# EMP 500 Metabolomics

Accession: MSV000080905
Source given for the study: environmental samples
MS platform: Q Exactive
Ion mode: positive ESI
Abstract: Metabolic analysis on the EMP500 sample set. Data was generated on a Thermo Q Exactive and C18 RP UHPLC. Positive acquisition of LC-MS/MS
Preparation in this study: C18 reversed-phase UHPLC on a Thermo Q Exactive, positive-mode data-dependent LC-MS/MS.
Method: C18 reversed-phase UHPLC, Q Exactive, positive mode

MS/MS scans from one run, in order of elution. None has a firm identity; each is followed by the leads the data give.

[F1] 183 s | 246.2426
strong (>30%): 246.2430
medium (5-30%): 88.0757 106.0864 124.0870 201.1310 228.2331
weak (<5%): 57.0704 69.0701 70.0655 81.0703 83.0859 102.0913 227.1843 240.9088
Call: The ion is C14H32NO2+.

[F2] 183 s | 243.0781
strong (>30%): 175.0156 [C6H8O4P+ (loss of C5H8)]
medium (5-30%): 69.0702 [C5H9+ (loss of C6H7O4P)] 187.0156 [C7H8O4P+ (loss of C4H8)] 201.0312 [C8H10O4P+ (loss of C3H6)] 243.0781 [C11H16O4P+ precursor]
Call: Ion C11H16O4P+, likely [M+H]+ of C11H15O4P; structure open. Likely class: Organic phosphoric acids and derivatives. Confidence 0.78.
Candidates for C11H15O4P [M+H]+, with the chance of each: CC1(C)COP(=O)(Oc2ccccc2)OC1: 49%; CC1(C)CCOP(=O)(Oc2ccccc2)O1: 8%; CC1CC(C)OP(=O)(Oc2ccccc2)O1: 3%; not listed: 40%

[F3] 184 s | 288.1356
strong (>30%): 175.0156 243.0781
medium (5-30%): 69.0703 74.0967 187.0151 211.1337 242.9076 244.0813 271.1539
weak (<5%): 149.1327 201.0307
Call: Precursor loses C2H7N to 243.0781. Small ions: 74.0967 C4H12N+, 69.0703 C5H9+. Formula: undetermined. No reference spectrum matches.

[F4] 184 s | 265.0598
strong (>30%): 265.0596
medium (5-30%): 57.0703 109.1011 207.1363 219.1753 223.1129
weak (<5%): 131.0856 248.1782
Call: Tentative composition C11H15NaO4P+. This ion alone may not settle the call.

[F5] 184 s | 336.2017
strong (>30%): 69.0703 [C5H9+] 97.0649 [C6H9O+] 101.0598 [C5H9O2+] 115.0754 [C6H11O2+]
medium (5-30%): 55.0185 [C3H3O+] 57.0705 [C4H9+] 69.0339 [C4H5O+] 83.0492 [C5H7O+] 87.0442 [C4H7O2+] 105.0546 [C4H9O3+] 123.1170 [C9H15+] 201.1123 [C10H17O4+ (loss of C5H13NO3)] 215.1284 [C11H19O4+ (loss of C4H11NO3)]
Call: Tentative composition C15H30NO7+. Confidence 0.78.

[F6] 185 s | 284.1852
strong (>30%): 59.0497 [C3H7O+] 163.0755
medium (5-30%): 57.0704 [C4H9+] 69.0703 [C5H9+] 81.0703 [C6H9+] 89.0598 105.0335 [C7H5O+ (loss of C8H21NO3)] 109.1017 [C8H13+ (loss of C7H13NO4)] 117.0910 [C6H13O2+ (loss of C9H13NO2)] 121.1012 [C9H13+ (loss of C6H13NO4)] 133.0860 177.1127 197.0127 239.1487
Call: Ion C15H26NO4+, likely [M+NH4]+ of C15H22O4; structure open. This scan alone may not settle the call. Confidence 0.91.

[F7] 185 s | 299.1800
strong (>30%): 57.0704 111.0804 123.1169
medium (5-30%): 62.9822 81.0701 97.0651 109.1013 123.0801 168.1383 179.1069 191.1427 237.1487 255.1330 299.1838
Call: Small ions: 123.1169 C9H15+, 109.1013 C8H13+, 97.0651 C6H9O+, 81.0701 C6H9+, 57.0704 C4H9+. Tentative formulas, best first: C15H27N2O2S+ 0.37. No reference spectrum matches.

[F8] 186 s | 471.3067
strong (>30%): 102.0914 [C5H12NO+]
medium (5-30%): 123.1169 [C9H15+] 471.3069 [C24H43N2O7+ precursor]
weak (<5%): 81.0700 [C6H9+]
Call: Tentative composition C24H43N2O7+. Confidence 0.80.
